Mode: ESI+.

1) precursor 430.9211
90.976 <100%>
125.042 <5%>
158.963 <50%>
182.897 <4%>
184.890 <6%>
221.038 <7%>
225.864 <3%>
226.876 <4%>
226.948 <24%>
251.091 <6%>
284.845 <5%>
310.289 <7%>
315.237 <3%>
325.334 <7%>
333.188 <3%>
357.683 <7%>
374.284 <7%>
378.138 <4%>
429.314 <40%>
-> Likely inorganic or metal-containing ion. Retention time: 6.6 min.

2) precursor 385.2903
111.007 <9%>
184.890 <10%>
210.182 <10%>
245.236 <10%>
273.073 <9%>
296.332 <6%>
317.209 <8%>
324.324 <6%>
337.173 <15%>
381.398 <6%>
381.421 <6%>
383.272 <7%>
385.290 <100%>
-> Likely siloxane background ion. A better scan would help confirm this. Retention time: 6.6 min.

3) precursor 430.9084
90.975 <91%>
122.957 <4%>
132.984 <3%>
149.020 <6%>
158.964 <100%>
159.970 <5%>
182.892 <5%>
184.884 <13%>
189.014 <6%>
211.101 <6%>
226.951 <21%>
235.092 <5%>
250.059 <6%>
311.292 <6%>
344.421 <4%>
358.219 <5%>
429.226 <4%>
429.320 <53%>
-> Likely inorganic or metal-containing ion. Retention time: 6.6 min.

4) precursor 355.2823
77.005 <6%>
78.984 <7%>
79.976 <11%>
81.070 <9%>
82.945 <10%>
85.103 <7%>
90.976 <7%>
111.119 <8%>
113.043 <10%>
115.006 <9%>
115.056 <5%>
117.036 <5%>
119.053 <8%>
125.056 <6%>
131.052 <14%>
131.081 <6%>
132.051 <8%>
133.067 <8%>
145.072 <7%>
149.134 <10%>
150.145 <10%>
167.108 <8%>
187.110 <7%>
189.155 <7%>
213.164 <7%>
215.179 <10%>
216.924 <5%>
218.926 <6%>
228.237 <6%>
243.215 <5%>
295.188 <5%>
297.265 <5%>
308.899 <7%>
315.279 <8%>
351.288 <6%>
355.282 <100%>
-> Best ion formula, uncertain: C21H39O4+. A better scan would help confirm this. Retention time: 6.7 min.

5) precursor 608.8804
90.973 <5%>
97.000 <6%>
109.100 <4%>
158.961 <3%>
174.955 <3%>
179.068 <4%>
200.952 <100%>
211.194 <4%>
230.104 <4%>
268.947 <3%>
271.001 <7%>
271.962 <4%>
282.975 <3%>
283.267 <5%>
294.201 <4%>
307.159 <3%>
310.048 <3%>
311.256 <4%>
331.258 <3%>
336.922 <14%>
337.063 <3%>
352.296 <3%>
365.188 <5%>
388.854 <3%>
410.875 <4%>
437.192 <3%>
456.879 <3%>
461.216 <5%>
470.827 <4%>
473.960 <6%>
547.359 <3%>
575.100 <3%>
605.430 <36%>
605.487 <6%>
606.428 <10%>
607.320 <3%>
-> Likely inorganic or metal-containing ion. A better scan would help confirm this. Retention time: 6.7 min.

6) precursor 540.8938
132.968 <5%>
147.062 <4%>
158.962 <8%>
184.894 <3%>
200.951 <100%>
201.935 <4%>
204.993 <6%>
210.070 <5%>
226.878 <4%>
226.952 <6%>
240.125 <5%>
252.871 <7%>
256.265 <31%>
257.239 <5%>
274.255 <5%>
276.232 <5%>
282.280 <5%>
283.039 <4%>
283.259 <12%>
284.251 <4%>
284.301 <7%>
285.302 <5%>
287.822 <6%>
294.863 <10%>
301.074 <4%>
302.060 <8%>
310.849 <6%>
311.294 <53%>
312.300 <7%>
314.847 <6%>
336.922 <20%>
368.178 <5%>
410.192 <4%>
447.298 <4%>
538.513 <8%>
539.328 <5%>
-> Likely inorganic or metal-containing ion. A better scan would help confirm this. Retention time: 6.7 min.

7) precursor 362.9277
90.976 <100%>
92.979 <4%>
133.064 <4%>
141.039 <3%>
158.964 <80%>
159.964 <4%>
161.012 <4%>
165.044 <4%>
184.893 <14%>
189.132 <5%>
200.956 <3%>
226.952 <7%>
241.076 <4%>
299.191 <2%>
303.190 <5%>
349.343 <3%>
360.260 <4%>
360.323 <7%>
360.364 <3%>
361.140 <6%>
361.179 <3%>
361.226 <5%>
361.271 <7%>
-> Likely inorganic or metal-containing ion. Retention time: 6.8 min.

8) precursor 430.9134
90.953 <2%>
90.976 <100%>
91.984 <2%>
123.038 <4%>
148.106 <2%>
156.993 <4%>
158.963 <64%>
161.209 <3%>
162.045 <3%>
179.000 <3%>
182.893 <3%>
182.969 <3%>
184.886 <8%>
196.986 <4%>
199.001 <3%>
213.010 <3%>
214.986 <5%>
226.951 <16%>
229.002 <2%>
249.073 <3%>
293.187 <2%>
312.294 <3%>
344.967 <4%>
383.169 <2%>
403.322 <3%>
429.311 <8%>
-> Reads as salt cluster ion (C6H6O12Na7+). Retention time: 6.8 min.

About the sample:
Acquired on: maXis
Run type: medium control
Strain: Bacteroides sp. D2
Extract: methanol
Medium: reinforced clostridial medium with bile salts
Time: 72 h anaerobic incubation
Method: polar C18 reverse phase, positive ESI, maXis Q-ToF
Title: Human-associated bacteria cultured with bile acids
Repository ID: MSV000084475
